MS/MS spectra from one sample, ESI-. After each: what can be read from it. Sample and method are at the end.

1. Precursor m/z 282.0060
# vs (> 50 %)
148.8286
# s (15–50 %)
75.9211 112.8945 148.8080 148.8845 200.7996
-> Reads as inorganic or metal-containing ion. (p = 0.65). Elutes at 625 s. Energy setting: 30.

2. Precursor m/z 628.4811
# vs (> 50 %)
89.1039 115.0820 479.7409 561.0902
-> Best ion formula, uncertain: C35H66NO8-. Another ion of the same compound would help confirm this. Some main peaks are unassigned, so the spectrum may be mixed. Elutes at 628 s. Energy setting: 30.

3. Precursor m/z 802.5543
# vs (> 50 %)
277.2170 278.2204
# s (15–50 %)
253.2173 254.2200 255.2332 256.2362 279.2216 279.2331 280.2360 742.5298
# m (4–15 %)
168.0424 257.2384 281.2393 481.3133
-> Best ion formula, uncertain: C43H79NO10P-. The selected precursor is its M+2 isotope peak. Elutes at 630 s. Energy setting: 30.

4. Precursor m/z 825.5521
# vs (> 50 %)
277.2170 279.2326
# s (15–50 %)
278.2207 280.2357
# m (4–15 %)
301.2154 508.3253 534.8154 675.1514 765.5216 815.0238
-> Tentatively the lipid PC 36:5 (C44H78NO8P, [M+HCOO]-). The selected precursor is its M+1 isotope peak. (p = 0.67) The spectrum may be mixed. Elutes at 632 s. Energy setting: 30.

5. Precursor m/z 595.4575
# vs (> 50 %)
255.2327 [C16H31O2-]
# s (15–50 %)
293.2119 [C18H29O3-] 311.2224 [C18H31O4-] 549.4512 [C34H61O5- (loss of CH2O2)]
# m (4–15 %)
171.1022 [C9H15O3-] 275.2016 [C18H27O2-]
-> Best ion formula, uncertain: C35H63O7-. (p = 0.84). Elutes at 632 s. Energy setting: 30.

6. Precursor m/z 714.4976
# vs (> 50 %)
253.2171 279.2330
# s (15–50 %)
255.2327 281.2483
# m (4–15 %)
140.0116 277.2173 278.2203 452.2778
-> Likely the lipid PE 34:3 (C39H72NO8P, [M-H]-). The selected precursor is its M+2 isotope peak. (p = 0.78). Elutes at 649 s. Energy setting: 30.

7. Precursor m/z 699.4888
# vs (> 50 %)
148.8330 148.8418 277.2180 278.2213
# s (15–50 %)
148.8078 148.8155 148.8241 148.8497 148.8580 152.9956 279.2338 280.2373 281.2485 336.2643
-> Best ion formula, uncertain: C39H70O8P-. The selected precursor is its M+2 isotope peak. Elutes at 656 s. Energy setting: 30.

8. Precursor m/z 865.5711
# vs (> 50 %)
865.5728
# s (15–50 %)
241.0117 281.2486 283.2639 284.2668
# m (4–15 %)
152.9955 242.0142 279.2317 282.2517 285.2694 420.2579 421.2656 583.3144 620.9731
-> Likely the lipid PI 36:1 (C45H85O13P, [M-H]-). The selected precursor is its M+2 isotope peak. (p = 0.86). Elutes at 676 s. Energy setting: 30.

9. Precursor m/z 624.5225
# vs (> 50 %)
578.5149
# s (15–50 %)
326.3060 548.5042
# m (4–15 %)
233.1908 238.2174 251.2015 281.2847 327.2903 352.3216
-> Precursor loses CH2O2 to 578.5149. Elutes at 688 s. Energy setting: 30.

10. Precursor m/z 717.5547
# vs (> 50 %)
281.2485 [C18H33O2-] 282.2517
# s (15–50 %)
255.2327 [C16H31O2-] 256.2361
# m (4–15 %)
140.0115 [C2H7NO4P-]
-> Best ion formula, uncertain: C39H78N2O7P-. (p = 0.51) The spectrum may be mixed. Elutes at 690 s. Energy setting: 30.

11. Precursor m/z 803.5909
# vs (> 50 %)
255.2327 [C16H31O2-] 279.2326 [C18H31O2-] 280.2359
# s (15–50 %)
168.0428 [C4H11NO4P-] 256.2360 743.5708 [C41H80N2O7P- (loss of C2H4O2)]
# m (4–15 %)
480.3087 [C23H47NO7P-] 481.3118
-> Best ion formula, uncertain: C43H84N2O9P-. (p = 0.61) The spectrum may be mixed. Elutes at 693 s. Energy setting: 30.

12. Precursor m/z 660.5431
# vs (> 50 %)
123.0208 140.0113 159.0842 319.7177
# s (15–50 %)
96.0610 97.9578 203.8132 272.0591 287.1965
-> Best ion formula, uncertain: C37H74NO8-. Another ion of the same compound would help confirm this. Some main peaks are unassigned, so the spectrum may be mixed. The spectrum may be mixed. Elutes at 697 s. Energy setting: 30.

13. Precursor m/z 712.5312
# vs (> 50 %)
279.2326 [C18H31O2-]
# m (4–15 %)
148.8286 148.8389 265.2174 [C17H29O2-] 450.2975 [C22H45NO6P-]
-> Ion C40H75NO7P-, likely [M-H]- of C40H76NO7P; structure open. (p = 0.70). Elutes at 703 s. Energy setting: 30.

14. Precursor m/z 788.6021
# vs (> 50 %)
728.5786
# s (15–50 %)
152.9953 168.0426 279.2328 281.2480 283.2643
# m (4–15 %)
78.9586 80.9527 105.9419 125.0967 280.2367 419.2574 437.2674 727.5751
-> The ion is C43H84N2O8P-. The selected precursor is its M+1 isotope peak. (p = 0.94). Elutes at 725 s. Energy setting: 30.

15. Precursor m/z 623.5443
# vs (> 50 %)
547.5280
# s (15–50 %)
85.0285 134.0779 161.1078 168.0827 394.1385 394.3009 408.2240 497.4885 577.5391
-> Best ion formula, uncertain: C38H72NO5-. The selected precursor is its M+1 isotope peak. Elutes at 735 s. Energy setting: 30.

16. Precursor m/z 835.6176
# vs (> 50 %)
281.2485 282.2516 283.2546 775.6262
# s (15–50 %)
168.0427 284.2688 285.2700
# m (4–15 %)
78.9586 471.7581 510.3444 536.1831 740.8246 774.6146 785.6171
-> The ion is C44H88N2O10P-. Another ion of the same compound would help confirm this. Elutes at 763 s. Energy setting: 30.

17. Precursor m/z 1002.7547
# vs (> 50 %)
279.2326 [C18H31O2-] 281.2481 [C18H33O2-]
# s (15–50 %)
148.8221 148.8308 148.8405
# m (4–15 %)
148.8137 148.8486 148.8584 148.8656 149.0760 452.4136 472.2255 502.8939 619.1095
-> [M-H]- of C59H106NO9P; a weak lead is CCCCCC=CCC=CCCCCCCCC(=O)NCCOP(=O)(O)OCC(COC(=O)CCCCC=CCCCCCCCCCCC)OC(=O)CCCCCCCC=CC=CCCCCCC or something close to it. (p = 0.51). Elutes at 769 s. Energy setting: 30.

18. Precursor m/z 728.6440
# vs (> 50 %)
682.6342 [C42H84NO5- (loss of CH2O2)]
# s (15–50 %)
281.2486 [C18H33O2-] 383.3525 [C24H47O3-]
# m (4–15 %)
267.2324 [C17H31O2-] 279.2331 [C18H31O2-] 382.3688 [C24H48NO2-] 426.3941 [C26H52NO3-] 438.3951 [C27H52NO3-]
-> Ion C43H86NO7-, likely [M+HCOO]- of C42H85NO5; structure open. Likely class: Sphingolipids. (p = 0.96). Elutes at 787 s. Energy setting: 30.

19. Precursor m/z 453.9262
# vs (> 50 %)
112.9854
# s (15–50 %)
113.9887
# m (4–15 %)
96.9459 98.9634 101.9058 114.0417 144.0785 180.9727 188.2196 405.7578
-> Reads as inorganic or metal-containing ion. (p = 0.80). Elutes at 804 s. Energy setting: 30.

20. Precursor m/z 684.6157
# vs (> 50 %)
638.6085 [C40H80NO4- (loss of CH2O2)]
# s (15–50 %)
173.4847
# m (4–15 %)
76.7099 79.3335 80.2066 100.7386 131.9730 135.4874 153.3202 165.0398 [C5H9O6-]
-> The ion is C41H82NO6-. (p = 0.97). Elutes at 806 s. Energy setting: 30.

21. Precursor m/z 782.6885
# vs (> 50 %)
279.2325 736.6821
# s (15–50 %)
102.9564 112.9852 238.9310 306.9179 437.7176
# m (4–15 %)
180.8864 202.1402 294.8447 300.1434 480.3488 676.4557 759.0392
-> The ion is C47H92NO7-. Some main peaks are unassigned, so the spectrum may be mixed. The spectrum may be mixed. Elutes at 810 s. Energy setting: 30.

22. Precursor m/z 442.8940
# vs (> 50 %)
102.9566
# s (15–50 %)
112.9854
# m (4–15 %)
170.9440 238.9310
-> Reads as inorganic or metal-containing ion. (p = 0.80). Elutes at 818 s. Energy setting: 30.

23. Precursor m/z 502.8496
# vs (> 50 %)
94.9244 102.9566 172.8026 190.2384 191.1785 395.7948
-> Reads as inorganic or metal-containing ion. (p = 0.65). Elutes at 857 s. Energy setting: 30.

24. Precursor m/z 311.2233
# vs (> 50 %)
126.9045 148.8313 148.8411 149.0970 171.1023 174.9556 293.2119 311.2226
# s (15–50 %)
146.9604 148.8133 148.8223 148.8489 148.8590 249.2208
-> Best ion formula, uncertain: C18H31O4-. Elutes at 1033 s. Energy setting: 30.

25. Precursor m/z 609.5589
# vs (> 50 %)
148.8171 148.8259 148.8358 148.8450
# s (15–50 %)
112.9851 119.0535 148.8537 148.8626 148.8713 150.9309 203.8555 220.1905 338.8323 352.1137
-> Best ion formula, uncertain: C37H73N2O4-. A better scan would help confirm this. Some main peaks are unassigned, so the spectrum may be mixed. Elutes at 1037 s. Energy setting: 30.

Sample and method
Organism: Helicoverpa armigera
Instrument: Thermo Fusion Tribrid Orbitrap
Medium: artificial diet
Time: early response (0.5-6 h)
Method: negative mode
Material: whole larvae
Treatment: artificial diet (control)
Run details: sample source: Early
Project: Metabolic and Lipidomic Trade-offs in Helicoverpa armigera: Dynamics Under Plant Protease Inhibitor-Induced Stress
